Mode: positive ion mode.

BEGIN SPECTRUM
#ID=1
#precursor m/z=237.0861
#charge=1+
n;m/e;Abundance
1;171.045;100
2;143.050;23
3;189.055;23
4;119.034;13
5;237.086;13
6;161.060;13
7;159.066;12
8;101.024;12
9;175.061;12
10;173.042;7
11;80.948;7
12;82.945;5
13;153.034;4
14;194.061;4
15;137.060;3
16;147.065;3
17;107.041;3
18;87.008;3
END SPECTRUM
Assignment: Low-mass fragments fit 159.066 C7H11O4+, 119.034 C4H7O4+, 101.024 C4H5O3+. RT = 43 s

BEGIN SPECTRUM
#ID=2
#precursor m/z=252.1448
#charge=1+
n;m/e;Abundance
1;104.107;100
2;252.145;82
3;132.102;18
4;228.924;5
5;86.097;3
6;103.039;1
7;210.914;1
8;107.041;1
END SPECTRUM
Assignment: Ion C10H22NO6+, likely [M]+ of C10H22NO6; structure open. Confidence 0.80. RT = 48 s.
Peak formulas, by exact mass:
- 104.107: C5H14NO+
- 132.102: C6H14NO2+
- 252.145: C10H22NO6+ precursor
Chance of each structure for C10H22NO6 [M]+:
- C[N+](C)(C)CCOC(=O)C(O)C(O)C(O)CO (in silico) 0.20
- not listed 0.80

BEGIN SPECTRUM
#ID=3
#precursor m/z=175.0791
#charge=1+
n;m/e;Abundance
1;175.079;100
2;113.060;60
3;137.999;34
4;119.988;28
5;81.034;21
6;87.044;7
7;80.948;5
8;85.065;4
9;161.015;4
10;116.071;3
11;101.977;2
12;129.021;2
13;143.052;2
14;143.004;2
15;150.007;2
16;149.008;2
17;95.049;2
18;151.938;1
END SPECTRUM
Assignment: Best ion formula, uncertain: C8H15O2S+. Another ion of the same compound would help confirm this. Confidence 0.83. RT = 44 s.
Peak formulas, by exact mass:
- 81.034: C5H5O+
- 85.065: C5H9O+
- 87.044: C4H7O2+
- 113.060: C6H9O2+
- 175.079: C8H15O2S+ precursor

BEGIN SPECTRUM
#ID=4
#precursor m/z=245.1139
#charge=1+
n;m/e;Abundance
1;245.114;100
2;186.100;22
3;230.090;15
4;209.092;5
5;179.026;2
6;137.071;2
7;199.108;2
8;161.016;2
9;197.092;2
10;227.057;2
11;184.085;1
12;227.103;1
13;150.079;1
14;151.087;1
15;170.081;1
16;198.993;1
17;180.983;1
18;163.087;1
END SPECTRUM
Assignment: [M+H]+ of C10H16N2O5; best candidate, uncertain: Palythine, COC1=C(N)CC(O)(CO)CC1=NCC(=O)O. Confidence 0.56. RT = 48 s.
Peak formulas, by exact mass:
- 137.071: C7H9N2O+
- 151.087: C8H11N2O+
- 197.092: C9H13N2O3+
- 199.108: C9H15N2O3+
- 209.092: C10H13N2O3+
- 227.103: C10H15N2O4+
- 230.090: C9H14N2O5+•
- 245.114: C10H17N2O5+ precursor
Chance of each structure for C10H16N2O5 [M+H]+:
- Palythine, COC1=C(N)CC(O)(CO)CC1=NCC(=O)O 0.56
- not listed 0.44

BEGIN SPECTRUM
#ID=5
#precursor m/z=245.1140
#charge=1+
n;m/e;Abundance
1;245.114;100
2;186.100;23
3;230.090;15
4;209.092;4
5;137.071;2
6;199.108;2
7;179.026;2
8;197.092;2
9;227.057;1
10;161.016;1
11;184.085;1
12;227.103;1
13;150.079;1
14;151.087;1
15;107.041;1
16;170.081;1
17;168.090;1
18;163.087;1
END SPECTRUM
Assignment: Likely Palythine, COC1=C(NCC(=O)O)CC(O)(CO)CC1=N (C10H16N2O5, [M+H]+). Confidence 0.79. RT = 41 s.
Peak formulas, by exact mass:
- 137.071: C7H9N2O+
- 151.087: C8H11N2O+
- 197.092: C9H13N2O3+
- 199.108: C9H15N2O3+
- 209.092: C10H13N2O3+
- 227.103: C10H15N2O4+
- 230.090: C9H14N2O5+•
- 245.114: C10H17N2O5+ precursor
Chance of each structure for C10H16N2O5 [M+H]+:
- Palythine, COC1=C(NCC(=O)O)CC(O)(CO)CC1=N 0.79
- not listed 0.21

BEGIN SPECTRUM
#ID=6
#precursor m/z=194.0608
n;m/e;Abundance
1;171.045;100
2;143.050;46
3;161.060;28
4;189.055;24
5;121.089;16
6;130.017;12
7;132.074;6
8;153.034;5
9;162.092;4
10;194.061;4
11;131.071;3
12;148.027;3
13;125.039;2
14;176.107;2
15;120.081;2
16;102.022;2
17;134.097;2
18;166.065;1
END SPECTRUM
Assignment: Probably not a sample metabolite as such: calcium adduct ion, CaC7H12N3O+. Confidence 0.75. RT = 42 s

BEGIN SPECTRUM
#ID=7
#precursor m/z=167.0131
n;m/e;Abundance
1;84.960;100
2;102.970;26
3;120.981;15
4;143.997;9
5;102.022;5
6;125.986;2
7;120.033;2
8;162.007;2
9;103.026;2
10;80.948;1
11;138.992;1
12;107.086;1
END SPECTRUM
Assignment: Likely inorganic or metal-containing ion. Confidence 0.80. RT = 38 s

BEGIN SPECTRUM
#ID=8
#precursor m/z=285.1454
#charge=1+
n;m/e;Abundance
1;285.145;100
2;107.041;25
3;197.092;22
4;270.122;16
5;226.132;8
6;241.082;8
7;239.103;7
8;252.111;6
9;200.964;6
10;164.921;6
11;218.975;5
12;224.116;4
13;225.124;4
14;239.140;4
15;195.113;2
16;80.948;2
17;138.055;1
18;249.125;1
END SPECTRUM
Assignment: Ion C13H21N2O5+, likely [M+H]+ of C13H20N2O5; structure open. Confidence 0.99. RT = 39 s.
Peak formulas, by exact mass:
- 138.055: C7H8NO2+
- 195.113: C10H15N2O2+
- 197.092: C9H13N2O3+
- 224.116: C11H16N2O3+•
- 225.124: C11H17N2O3+
- 226.132: C11H18N2O3+•
- 239.103: C11H15N2O4+
- 239.140: C12H19N2O3+
- 241.082: C10H13N2O5+
- 252.111: C12H16N2O4+•
- 270.122: C12H18N2O5+•
- 285.145: C13H21N2O5+ precursor
Chance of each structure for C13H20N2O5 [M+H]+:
- Palythene, CC=CNC1=C(OC)C(=NCC(=O)O)CC(O)(CO)C1 0.19
- not listed 0.81

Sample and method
Source given for the study: environmental samples
Mass spectrometer: Q Exactive
Material: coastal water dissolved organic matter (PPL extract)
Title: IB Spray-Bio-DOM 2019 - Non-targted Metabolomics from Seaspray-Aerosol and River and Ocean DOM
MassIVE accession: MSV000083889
